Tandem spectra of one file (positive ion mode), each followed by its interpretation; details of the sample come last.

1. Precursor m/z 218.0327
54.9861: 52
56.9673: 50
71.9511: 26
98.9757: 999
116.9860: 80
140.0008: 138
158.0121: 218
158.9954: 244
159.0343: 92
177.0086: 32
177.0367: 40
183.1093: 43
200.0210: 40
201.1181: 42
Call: Likely calcium adduct ion: CaC6H12NO5+. (p = 0.62). Eluted at 0.8 min.

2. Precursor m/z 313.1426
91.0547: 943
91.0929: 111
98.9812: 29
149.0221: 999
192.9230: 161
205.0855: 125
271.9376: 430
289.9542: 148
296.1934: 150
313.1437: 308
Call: The ion is C19H21O4+. A better scan would help confirm this. Eluted at 0.8 min.

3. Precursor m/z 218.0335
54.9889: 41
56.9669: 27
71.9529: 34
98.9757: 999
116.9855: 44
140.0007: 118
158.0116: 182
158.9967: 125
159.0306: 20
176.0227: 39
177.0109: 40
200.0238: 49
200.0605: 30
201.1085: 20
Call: Likely calcium adduct ion: CaC6H12NO5+. (p = 0.62). Eluted at 1.3 min.

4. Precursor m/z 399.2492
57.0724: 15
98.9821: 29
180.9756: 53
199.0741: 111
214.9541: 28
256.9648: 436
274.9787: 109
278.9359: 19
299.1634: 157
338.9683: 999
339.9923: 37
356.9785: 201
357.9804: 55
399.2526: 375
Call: Tentative composition C18H40O7P+. Some main peaks are unassigned, so the spectrum may be mixed. Eluted at 1.4 min.

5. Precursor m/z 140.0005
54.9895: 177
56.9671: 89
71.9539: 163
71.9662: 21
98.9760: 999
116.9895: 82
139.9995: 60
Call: Likely inorganic or metal-containing ion. (p = 0.80). Eluted at 2.2 min.

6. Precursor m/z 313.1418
59.0640: 33
65.0453: 17
91.0548: 908 C7H7+
98.9759: 86
149.0237: 999 C8H5O3+ loss of C11H16O
205.0860: 356 C12H13O3+ loss of C7H8O
212.0603: 31
239.0765: 100
271.9355: 178
271.9497: 107
289.9574: 181
295.1958: 297
Call: Tentatively Benzyl butyl phthalate, CCCCOC(=O)c1ccccc1C(=O)OCc1ccccc1 or a related isomer (C19H20O4, [M+H]+). A better scan would help confirm this. (p = 0.68). Eluted at 2.2 min.
Structure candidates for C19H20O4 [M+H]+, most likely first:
- Benzyl butyl phthalate, CCCCOC(=O)c1ccccc1C(=O)OCc1ccccc1: 0.68
- not listed: 0.32

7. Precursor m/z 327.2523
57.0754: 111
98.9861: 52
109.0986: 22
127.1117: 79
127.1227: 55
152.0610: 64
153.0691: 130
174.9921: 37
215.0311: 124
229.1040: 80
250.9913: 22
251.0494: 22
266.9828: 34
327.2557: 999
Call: Tentative composition C19H35O4+. This spectrum alone may not be enough to confirm it. Eluted at 2.2 min.

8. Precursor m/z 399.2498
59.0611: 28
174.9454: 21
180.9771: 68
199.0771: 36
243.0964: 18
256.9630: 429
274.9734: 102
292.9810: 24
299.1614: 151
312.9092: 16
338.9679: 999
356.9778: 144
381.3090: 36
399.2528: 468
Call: Tentative composition C18H40O7P+. Some main peaks are unassigned, so the spectrum may be mixed. Eluted at 2.4 min.

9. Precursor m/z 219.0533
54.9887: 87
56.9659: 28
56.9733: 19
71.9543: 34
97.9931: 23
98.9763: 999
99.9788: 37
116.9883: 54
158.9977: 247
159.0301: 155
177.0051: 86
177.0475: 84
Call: Likely metal adduct ion. (p = 0.60). Eluted at 2.4 min.

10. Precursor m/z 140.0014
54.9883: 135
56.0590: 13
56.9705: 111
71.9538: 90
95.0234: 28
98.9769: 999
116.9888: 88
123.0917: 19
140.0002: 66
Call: Likely inorganic or metal-containing ion. (p = 0.80). Eluted at 2.5 min.

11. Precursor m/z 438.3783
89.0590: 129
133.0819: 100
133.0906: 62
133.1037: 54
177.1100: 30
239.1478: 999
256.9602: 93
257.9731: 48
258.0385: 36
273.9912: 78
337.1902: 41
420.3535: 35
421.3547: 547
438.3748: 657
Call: Losses from the precursor: NH3 to 421.3547. Fragments with one fitting formula: 89.0590 C4H9O2+. Eluted at 2.5 min.

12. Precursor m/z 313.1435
65.0413: 36
91.0556: 907 C7H7+
93.0390: 43
98.9743: 175
121.0273: 37
149.0226: 999 C8H5O3+ loss of C11H16O
205.0876: 439 C12H13O3+ loss of C7H8O
239.0667: 87
271.9299: 37
271.9418: 280
289.9514: 455
Call: Likely Benzyl butyl phthalate, CCCCOC(=O)c1ccccc1C(=O)OCc1ccccc1 or a close isomer (C19H20O4, [M+H]+). Class: Benzene and substituted derivatives. (p = 0.79). Eluted at 2.7 min.
Structure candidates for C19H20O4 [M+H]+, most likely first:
- Benzyl butyl phthalate, CCCCOC(=O)c1ccccc1C(=O)OCc1ccccc1: 0.43
- not listed: 0.57

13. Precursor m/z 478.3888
87.8750: 20
88.1128: 999 C5H14N+
193.0712: 59
221.0876: 42
281.0424: 24
327.2341: 77
355.2158: 53
373.2403: 68
373.9496: 27
373.9728: 41
401.2324: 74
418.2151: 14
461.2811: 30
478.3909: 397 C29H52NO4+ (precursor)
Call: Tentative composition C29H52NO4+. (p = 0.74). Eluted at 2.8 min.

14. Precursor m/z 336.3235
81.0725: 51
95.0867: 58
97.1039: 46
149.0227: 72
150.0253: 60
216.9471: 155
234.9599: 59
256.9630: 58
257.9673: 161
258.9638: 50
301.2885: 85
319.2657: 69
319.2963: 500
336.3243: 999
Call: The ion is C22H42NO+. A better scan would help confirm this. Eluted at 4.1 min.

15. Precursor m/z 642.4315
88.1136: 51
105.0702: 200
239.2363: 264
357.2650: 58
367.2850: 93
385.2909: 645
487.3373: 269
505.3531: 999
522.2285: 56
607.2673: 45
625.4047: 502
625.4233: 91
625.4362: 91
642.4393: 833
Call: Losses from the precursor: NH3 to 625.4047. Fragments with one fitting formula: 105.0702 C8H9+. Eluted at 4.7 min.

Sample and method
Study design: Human vitreous was collected during surgery from patients with different eye diseases and profiled for amino acids and lipids. The design compares diagnosis groups: epiretinal membrane, proliferative diabetic retinopathy and retinal detachment. No treatments were applied.
Material: lipid standards
Method: positive mode
Run type: standard
Dataset: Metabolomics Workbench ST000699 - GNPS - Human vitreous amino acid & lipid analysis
